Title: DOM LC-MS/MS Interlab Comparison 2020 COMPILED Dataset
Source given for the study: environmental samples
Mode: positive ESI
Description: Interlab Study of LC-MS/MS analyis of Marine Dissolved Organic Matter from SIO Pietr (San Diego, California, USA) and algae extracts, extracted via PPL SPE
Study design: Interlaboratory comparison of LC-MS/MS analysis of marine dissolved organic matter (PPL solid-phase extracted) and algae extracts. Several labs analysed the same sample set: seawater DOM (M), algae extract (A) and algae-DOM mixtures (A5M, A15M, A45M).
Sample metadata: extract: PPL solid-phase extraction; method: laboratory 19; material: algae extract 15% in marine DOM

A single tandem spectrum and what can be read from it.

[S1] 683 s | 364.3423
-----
(57.070 30%) C4H9+
(59.049 34%) C3H7O+
(89.060 84%)
(95.085 44%) C7H11+
(97.065 100%) C6H9O+
(99.044 77%) C5H7O2+
(101.060 68%) C5H9O2+
(109.101 36%) C8H13+
(111.080 29%) C7H11O+
(113.060 65%) C6H9O2+
(115.075 38%) C6H11O2+
(123.080 48%)
(151.096 52%) C6H15O4+
(202.078 29%)
-----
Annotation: Tentatively 2-[2-(2-tetradecoxyethoxy)ethoxy]ethanol, CCCCCCCCCCCCCCOCCOCCOCCO or a related isomer (C20H42O4, [M+NH4]+). Class: Organooxygen compounds. A better scan would help confirm this. Estimated probability 0.57.
Possible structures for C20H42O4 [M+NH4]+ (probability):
0.57 2-[2-(2-tetradecoxyethoxy)ethoxy]ethanol, CCCCCCCCCCCCCCOCCOCCOCCO
0.43 other
